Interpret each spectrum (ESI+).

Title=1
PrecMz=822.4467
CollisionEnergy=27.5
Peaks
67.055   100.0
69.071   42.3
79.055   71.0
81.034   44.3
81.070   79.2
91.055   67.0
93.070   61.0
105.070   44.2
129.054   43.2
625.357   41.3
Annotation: Low-mass fragments fit 105.070 C8H9+, 93.070 C7H9+, 91.055 C7H7+, 81.070 C6H9+, 81.034 C5H5O+, 79.055 C6H7+, 69.071 C5H9+, 67.055 C5H7+. Formula: undetermined. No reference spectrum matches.

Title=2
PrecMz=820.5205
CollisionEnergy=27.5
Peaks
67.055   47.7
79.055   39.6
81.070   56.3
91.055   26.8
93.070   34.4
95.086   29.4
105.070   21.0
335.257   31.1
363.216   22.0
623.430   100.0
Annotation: Low-mass fragments fit 105.070 C8H9+, 95.086 C7H11+, 93.070 C7H9+, 91.055 C7H7+, 81.070 C6H9+, 79.055 C6H7+, 67.055 C5H7+. Formula: undetermined. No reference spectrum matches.

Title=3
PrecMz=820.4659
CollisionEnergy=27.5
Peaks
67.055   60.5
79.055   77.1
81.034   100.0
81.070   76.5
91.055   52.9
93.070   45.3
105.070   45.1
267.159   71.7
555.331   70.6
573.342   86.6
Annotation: Low-mass fragments fit 105.070 C8H9+, 93.070 C7H9+, 91.055 C7H7+, 81.070 C6H9+, 81.034 C5H5O+, 79.055 C6H7+, 67.055 C5H7+. Formula: undetermined. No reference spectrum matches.

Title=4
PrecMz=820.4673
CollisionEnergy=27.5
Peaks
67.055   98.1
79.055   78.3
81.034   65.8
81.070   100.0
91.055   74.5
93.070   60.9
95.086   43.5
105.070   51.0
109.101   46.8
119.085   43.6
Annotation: Low-mass fragments fit 119.085 C9H11+, 109.101 C8H13+, 105.070 C8H9+, 95.086 C7H11+, 93.070 C7H9+, 91.055 C7H7+, 81.070 C6H9+, 81.034 C5H5O+, 79.055 C6H7+, 67.055 C5H7+. Formula: undetermined. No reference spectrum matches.

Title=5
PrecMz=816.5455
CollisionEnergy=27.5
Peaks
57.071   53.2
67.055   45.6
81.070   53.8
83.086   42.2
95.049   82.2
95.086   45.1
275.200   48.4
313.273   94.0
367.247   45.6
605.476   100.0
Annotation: Low-mass fragments fit 95.086 C7H11+, 95.049 C6H7O+, 83.086 C6H11+, 81.070 C6H9+, 67.055 C5H7+, 57.071 C4H9+. Formula: undetermined. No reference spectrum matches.

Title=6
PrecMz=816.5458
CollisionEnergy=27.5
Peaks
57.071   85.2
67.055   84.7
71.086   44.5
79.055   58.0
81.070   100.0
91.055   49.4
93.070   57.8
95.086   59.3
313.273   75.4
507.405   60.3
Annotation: Low-mass fragments fit 95.086 C7H11+, 93.070 C7H9+, 91.055 C7H7+, 81.070 C6H9+, 79.055 C6H7+, 71.086 C5H11+, 67.055 C5H7+. Formula: undetermined. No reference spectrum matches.

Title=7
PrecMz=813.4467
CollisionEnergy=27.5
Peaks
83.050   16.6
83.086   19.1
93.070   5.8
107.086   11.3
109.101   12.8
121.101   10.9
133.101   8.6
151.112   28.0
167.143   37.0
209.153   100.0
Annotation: Low-mass fragments fit 133.101 C10H13+, 121.101 C9H13+, 109.101 C8H13+, 107.086 C8H11+, 93.070 C7H9+, 83.086 C6H11+, 83.050 C5H7O+. Formula: undetermined. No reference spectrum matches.

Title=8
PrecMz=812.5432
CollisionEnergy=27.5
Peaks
60.082   8.2 C3H10N+
71.074   4.0
86.097   42.6 C5H12N+
98.984   4.2 H4O4P+
125.000   29.7 C2H6O4P+
184.073   100.0 C5H15NO4P+
776.522   13.6 C44H75NO8P+ (2 H2O lost)
Annotation: Ion C44H79NO10P+, likely [M+H]+ of C44H78NO10P; structure open. Likely class: Glycerophospholipids. Estimated probability 0.72.

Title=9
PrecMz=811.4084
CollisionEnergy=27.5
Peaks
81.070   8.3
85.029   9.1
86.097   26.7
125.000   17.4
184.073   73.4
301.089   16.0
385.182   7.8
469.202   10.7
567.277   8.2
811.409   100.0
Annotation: Low-mass fragments fit 86.097 C5H12N+, 85.029 C4H5O2+, 81.070 C6H9+. Formula: undetermined. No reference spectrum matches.

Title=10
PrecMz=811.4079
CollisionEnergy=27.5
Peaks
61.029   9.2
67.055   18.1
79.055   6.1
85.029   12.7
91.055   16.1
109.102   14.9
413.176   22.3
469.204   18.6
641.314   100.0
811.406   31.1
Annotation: Low-mass fragments fit 109.102 C8H13+, 91.055 C7H7+, 85.029 C4H5O2+, 79.055 C6H7+, 67.055 C5H7+. Formula: undetermined. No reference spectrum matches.

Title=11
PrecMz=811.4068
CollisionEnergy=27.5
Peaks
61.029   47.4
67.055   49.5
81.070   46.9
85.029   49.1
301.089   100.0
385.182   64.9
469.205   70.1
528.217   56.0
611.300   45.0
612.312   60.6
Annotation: Low-mass fragments fit 85.029 C4H5O2+, 81.070 C6H9+, 67.055 C5H7+, 61.029 C2H5O2+. Formula: undetermined. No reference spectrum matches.

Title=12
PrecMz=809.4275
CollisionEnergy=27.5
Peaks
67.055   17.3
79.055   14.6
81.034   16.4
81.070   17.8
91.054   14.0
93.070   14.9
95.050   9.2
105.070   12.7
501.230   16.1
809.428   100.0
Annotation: Low-mass fragments fit 105.070 C8H9+, 95.050 C6H7O+, 93.070 C7H9+, 91.054 C7H7+, 81.070 C6H9+, 81.034 C5H5O+, 79.055 C6H7+, 67.055 C5H7+. Formula: undetermined. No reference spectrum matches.

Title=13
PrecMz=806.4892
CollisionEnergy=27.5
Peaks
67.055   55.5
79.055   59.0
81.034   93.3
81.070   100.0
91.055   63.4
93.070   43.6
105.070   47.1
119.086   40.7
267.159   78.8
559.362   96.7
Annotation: Low-mass fragments fit 119.086 C9H11+, 105.070 C8H9+, 93.070 C7H9+, 91.055 C7H7+, 81.070 C6H9+, 81.034 C5H5O+, 79.055 C6H7+, 67.055 C5H7+. Formula: undetermined. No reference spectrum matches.

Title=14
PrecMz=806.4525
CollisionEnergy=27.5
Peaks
67.055   100.0 C5H7+
79.055   52.5 C6H7+
81.034   83.4 C5H5O+
81.070   63.6 C6H9+
85.029   38.3 C4H5O2+
91.055   55.4 C7H7+
109.101   55.4 C8H13+
193.122   39.6 C12H17O2+
211.133   55.5 C12H19O3+
285.169   41.3 C15H25O5+
Annotation: Ion formula probably C39H68NO16+. Estimated probability 0.77.

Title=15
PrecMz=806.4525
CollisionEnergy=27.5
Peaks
67.055   98.4 C5H7+
79.055   76.0 C6H7+
81.034   100.0 C5H5O+
81.070   80.0 C6H9+
91.055   84.4 C7H7+
93.070   54.2 C7H9+
95.049   53.5 C6H7O+
105.070   56.0 C8H9+
193.122   50.4 C12H17O2+
211.132   59.1 C12H19O3+
Annotation: Ion formula probably C39H68NO16+. Estimated probability 0.77.

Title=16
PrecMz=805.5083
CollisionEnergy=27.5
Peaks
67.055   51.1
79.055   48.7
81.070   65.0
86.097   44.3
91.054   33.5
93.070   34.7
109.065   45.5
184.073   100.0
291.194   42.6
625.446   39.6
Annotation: Neutral losses: C6H12O6 to 625.446. Low-mass fragments fit 109.065 C7H9O+, 93.070 C7H9+, 91.054 C7H7+, 86.097 C5H12N+, 81.070 C6H9+, 79.055 C6H7+, 67.055 C5H7+. Formula: undetermined. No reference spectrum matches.

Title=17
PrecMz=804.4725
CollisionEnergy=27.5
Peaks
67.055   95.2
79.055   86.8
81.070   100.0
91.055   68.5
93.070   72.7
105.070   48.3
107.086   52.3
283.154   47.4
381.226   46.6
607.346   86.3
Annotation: Low-mass fragments fit 107.086 C8H11+, 105.070 C8H9+, 93.070 C7H9+, 91.055 C7H7+, 81.070 C6H9+, 79.055 C6H7+, 67.055 C5H7+. Formula: undetermined. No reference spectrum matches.

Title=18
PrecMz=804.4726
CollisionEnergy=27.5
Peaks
67.055   89.0 C5H7+
79.055   65.8 C6H7+
81.034   100.0 C5H5O+
81.070   84.4 C6H9+
91.055   85.2 C7H7+
105.070   85.4 C8H9+
109.101   71.6 C8H13+
133.101   72.3 C10H13+
253.143   63.5 C14H21O4+
557.346   94.0
Annotation: Ion C40H70NO15+, likely [M+NH4]+ of C40H66O15; structure open. Estimated probability 0.81.

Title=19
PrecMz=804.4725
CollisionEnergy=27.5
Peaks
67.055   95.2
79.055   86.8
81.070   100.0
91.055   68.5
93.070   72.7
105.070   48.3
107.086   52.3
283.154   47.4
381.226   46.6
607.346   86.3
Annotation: Low-mass fragments fit 107.086 C8H11+, 105.070 C8H9+, 93.070 C7H9+, 91.055 C7H7+, 81.070 C6H9+, 79.055 C6H7+, 67.055 C5H7+. Formula: undetermined. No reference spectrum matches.

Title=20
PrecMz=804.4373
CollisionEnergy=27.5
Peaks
67.055   76.4 C5H7+
79.055   78.0 C6H7+
81.070   100.0 C6H9+
91.055   62.0 C7H7+
93.070   65.0 C7H9+
107.086   43.4 C8H11+
109.065   42.4 C7H9O+
119.086   41.5 C9H11+
283.153   68.5 C15H23O5+
607.347   74.9 C33H51O10+
Annotation: Ion formula probably C39H66NO16+. Estimated probability 0.59.

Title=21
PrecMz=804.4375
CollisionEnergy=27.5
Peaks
67.055   100.0 C5H7+
79.055   88.9 C6H7+
81.034   58.1 C5H5O+
81.070   88.4 C6H9+
91.055   66.3 C7H7+
93.070   85.1 C7H9+
107.086   48.6 C8H11+
163.111   57.4 C11H15O+
283.154   97.7 C15H23O5+
509.273   72.0 C27H41O9+
Annotation: Ion formula probably C39H66NO16+. Estimated probability 0.59.

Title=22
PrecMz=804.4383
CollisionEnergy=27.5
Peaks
67.055   100.0 C5H7+
79.055   52.9 C6H7+
81.070   56.5 C6H9+
91.055   38.2 C7H7+
93.070   48.5 C7H9+
107.086   29.6 C8H11+
109.101   55.0 C8H13+
229.143   36.7 C12H21O4+
283.153   65.8 C15H23O5+
437.253   32.3 C24H37O7+
Annotation: Ion formula probably C39H66NO16+. Estimated probability 0.59.

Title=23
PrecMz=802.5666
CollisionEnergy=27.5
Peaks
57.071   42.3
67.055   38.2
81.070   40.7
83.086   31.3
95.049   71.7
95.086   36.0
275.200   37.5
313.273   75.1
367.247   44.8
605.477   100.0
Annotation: Low-mass fragments fit 95.086 C7H11+, 95.049 C6H7O+, 83.086 C6H11+, 81.070 C6H9+, 67.055 C5H7+. Formula: undetermined. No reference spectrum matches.

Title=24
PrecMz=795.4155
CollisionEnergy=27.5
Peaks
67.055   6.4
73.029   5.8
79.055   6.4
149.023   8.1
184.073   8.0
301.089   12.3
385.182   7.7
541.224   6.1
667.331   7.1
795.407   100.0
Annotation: Low-mass fragments fit 79.055 C6H7+, 73.029 C3H5O2+, 67.055 C5H7+. Formula: undetermined. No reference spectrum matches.

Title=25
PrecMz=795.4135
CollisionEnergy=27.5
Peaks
61.029   6.4 C2H5O2+
67.055   7.0 C5H7+
79.055   5.9 C6H7+
301.089   18.1 C11H18NaO8+
333.202   11.8 C18H30NaO4+
385.183   10.2 C17H30NaO8+
499.216   6.9
551.283   14.3 C27H44NaO10+
623.304   7.4
795.410   100.0 C39H64NaO15+ (precursor)
Annotation: Ion C39H64NaO15+, likely [M+Na]+ of C39H64O15; structure open. Estimated probability 0.75.

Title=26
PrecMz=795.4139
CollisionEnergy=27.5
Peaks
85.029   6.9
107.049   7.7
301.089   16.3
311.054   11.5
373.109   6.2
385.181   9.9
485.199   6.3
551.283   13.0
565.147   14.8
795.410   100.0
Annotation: Low-mass fragments fit 107.049 C7H7O+, 85.029 C4H5O2+. Formula: undetermined. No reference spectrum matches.

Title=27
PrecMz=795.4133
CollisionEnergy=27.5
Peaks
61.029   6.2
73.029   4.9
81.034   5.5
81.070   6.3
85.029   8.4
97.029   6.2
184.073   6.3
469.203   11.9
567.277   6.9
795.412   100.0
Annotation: Low-mass fragments fit 97.029 C5H5O2+, 85.029 C4H5O2+, 81.070 C6H9+, 81.034 C5H5O+, 73.029 C3H5O2+, 61.029 C2H5O2+. Formula: undetermined. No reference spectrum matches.

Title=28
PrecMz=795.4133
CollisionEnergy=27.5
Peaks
61.029   8.7 C2H5O2+
185.041   7.0 C6H10NaO5+
301.089   18.1 C11H18NaO8+
333.203   10.4 C18H30NaO4+
373.109   9.2 C14H22NaO10+
385.181   8.6 C26H25O3+
483.221   7.4
551.281   11.1 C27H44NaO10+
623.309   6.9 C32H47O12+
795.411   100.0 C39H64NaO15+ (precursor)
Annotation: Ion formula probably C39H64NaO15+. Estimated probability 0.59.

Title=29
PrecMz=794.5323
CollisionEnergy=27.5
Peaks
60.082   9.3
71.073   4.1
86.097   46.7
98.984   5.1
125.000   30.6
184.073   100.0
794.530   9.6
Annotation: Low-mass fragments fit 86.097 C5H12N+, 60.082 C3H10N+. Formula: undetermined. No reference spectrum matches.

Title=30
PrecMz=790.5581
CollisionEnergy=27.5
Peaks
60.082   8.3 C3H10N+
71.074   4.9
86.097   46.7 C5H12N+
98.985   4.2 H4O4P+
125.000   31.9 C2H6O4P+
184.073   100.0 C5H15NO4P+
772.545   8.4
790.557   9.9 C42H81NO10P+ (precursor)
Annotation: Tentatively the lipid PC 34:2;O2 (C42H80NO10P, [M+H]+). Estimated probability 0.64.

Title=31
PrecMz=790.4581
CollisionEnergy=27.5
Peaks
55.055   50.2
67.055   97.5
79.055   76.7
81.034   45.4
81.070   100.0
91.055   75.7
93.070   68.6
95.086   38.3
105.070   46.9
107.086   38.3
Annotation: Low-mass fragments fit 107.086 C8H11+, 105.070 C8H9+, 95.086 C7H11+, 93.070 C7H9+, 91.055 C7H7+, 81.070 C6H9+, 81.034 C5H5O+, 79.055 C6H7+, 67.055 C5H7+. Formula: undetermined. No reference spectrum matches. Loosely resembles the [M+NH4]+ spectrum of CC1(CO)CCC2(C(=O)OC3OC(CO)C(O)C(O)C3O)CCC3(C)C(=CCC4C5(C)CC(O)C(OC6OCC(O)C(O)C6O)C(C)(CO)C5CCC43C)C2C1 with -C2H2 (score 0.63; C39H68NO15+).

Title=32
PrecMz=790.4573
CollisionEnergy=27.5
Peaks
55.055   64.5 C4H7+
67.055   72.0 C5H7+
79.055   70.4 C6H7+
81.070   69.2 C6H9+
91.055   56.6 C7H7+
93.070   64.8 C7H9+
95.049   100.0 C6H7O+
105.070   50.7 C8H9+
301.164   77.2 C15H25O6+
593.368   72.4 C33H53O9+
Annotation: Tentatively the lipid MGDG 30:5;O5 (C39H64O15, [M+NH4]+). Estimated probability 0.51.

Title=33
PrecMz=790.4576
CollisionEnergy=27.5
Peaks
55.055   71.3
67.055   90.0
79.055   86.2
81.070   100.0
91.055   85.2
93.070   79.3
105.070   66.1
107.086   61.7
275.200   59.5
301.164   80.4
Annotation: Low-mass fragments fit 107.086 C8H11+, 105.070 C8H9+, 93.070 C7H9+, 91.055 C7H7+, 81.070 C6H9+, 79.055 C6H7+, 67.055 C5H7+, 55.055 C4H7+. Formula: undetermined. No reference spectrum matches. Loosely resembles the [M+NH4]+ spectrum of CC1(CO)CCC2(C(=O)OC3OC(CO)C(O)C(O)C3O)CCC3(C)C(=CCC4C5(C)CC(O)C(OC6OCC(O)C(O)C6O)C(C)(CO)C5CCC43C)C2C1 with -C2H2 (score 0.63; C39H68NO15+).

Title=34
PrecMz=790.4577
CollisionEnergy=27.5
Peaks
55.055   35.4 C4H7+
67.055   55.0 C5H7+
79.055   51.1 C6H7+
81.070   100.0 C6H9+
91.055   43.5 C7H7+
93.070   44.5 C7H9+
105.070   33.8 C8H9+
129.055   33.8 C6H9O3+
301.164   53.7 C15H25O6+
593.368   34.1 C33H53O9+
Annotation: Tentatively the lipid MGDG 30:5;O5 (C39H64O15, [M+NH4]+). Estimated probability 0.51.

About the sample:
Organism listed for the study: Cercis glabra
Mass spectrometer: Q Exactive
Project: Reference metabolome of Cercis glabra, several tissues, redundant spectra removed
